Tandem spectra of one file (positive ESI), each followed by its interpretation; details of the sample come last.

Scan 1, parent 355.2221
m=70.068;h=38
m=71.052;h=7
m=73.047;h=16
m=86.099;h=23
m=99.044;h=16 (C5H7O2+)
m=130.065;h=16 (C9H8N+)
m=132.079;h=11
m=133.096;h=5 (C5H13N2O2+)
m=135.080;h=11 (C9H11O+)
m=144.102;h=100 (C7H14NO2+)
m=165.061;h=12
m=184.126;h=13 (C14H16+•)
m=266.991;h=27
m=267.009;h=11
m=281.158;h=4
ID: Tentative composition C18H31N2O5+. Retention 1083 s.

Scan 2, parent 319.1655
m=56.965;h=6
m=72.934;h=6
m=86.102;h=7
m=95.089;h=7
m=98.097;h=27 (C6H12N+)
m=105.073;h=20
m=115.056;h=30
m=117.059;h=12 (C8H7N+•)
m=120.084;h=40
m=130.068;h=3
m=132.078;h=20
m=135.110;h=19
m=145.102;h=16 (C11H13+)
m=157.102;h=5 (C12H13+)
m=162.834;h=2
m=189.106;h=18
m=196.086;h=5
m=245.166;h=100 (C15H21N2O+ (C2H2O3 lost))
m=273.165;h=29
ID: Likely formula C17H22N2O4 ([M+H]+, ion C17H23N2O4+). This scan alone may not settle the call. Retention 1082 s.

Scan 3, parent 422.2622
m=70.066;h=2
m=177.100;h=3 (C8H14N2NaO+)
m=196.100;h=17 (C13H12N2+•)
m=263.171;h=12
m=291.161;h=15 (C17H23O4+)
m=309.178;h=69 (C14H26N2NaO4+)
m=422.266;h=100 (precursor)
ID: Likely formula C20H37N3O5 ([M+Na]+, ion C20H37N3NaO5+). This scan alone may not settle the call. Retention 1086 s.

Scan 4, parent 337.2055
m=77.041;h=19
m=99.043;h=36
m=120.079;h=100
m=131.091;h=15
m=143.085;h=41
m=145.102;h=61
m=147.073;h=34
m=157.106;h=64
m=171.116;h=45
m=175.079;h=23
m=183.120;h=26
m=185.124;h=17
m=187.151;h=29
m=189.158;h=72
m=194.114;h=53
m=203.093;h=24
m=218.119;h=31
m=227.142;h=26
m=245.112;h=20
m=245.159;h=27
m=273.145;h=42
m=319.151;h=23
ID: Small ions: 145.102 C11H13+. Retention 1097 s.

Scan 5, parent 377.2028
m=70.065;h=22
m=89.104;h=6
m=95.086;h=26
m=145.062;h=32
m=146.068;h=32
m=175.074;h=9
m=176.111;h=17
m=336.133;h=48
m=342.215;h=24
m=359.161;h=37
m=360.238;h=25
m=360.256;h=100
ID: Small ions: 95.086 C7H11+, 70.065 C4H8N+. Commonly read as 70.065 (proline immonium), though other structures fit. Retention 1083 s.

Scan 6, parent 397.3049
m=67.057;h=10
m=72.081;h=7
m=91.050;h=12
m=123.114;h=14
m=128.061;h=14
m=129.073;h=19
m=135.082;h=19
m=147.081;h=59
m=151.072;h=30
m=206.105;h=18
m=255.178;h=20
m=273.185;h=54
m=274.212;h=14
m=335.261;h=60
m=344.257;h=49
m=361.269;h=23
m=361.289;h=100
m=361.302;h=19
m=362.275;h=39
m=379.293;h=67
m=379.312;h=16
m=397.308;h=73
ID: Tentative composition C22H41N2O4+. This spectrum alone may not be enough to confirm it. Retention 1082 s.

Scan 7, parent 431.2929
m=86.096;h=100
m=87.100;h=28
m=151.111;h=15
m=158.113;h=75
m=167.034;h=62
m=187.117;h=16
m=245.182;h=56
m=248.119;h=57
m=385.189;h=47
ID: Small ions: 86.096 C5H12N+. Commonly read as 86.096 (leucine or isoleucine immonium), though other structures fit. Tentative formulas, best first: C22H43N2O4S+ 0.09. Retention 1093 s.

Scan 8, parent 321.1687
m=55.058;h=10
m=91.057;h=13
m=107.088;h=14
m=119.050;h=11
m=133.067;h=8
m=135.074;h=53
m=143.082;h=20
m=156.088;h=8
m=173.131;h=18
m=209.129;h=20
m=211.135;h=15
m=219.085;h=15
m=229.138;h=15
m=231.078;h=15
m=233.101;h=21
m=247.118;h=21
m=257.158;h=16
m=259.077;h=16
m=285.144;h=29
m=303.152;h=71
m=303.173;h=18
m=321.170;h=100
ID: Small ions: 143.082 C6H11N2O2+. Retention 1089 s.

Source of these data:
Source given for the study: vinegar
MS platform: Agilent 5977B,  TripleTOF5600
Run details: material: commercial vinegar
Title: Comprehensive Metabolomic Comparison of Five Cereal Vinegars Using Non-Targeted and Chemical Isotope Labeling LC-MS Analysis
Tags: GC-MS, LC-MS
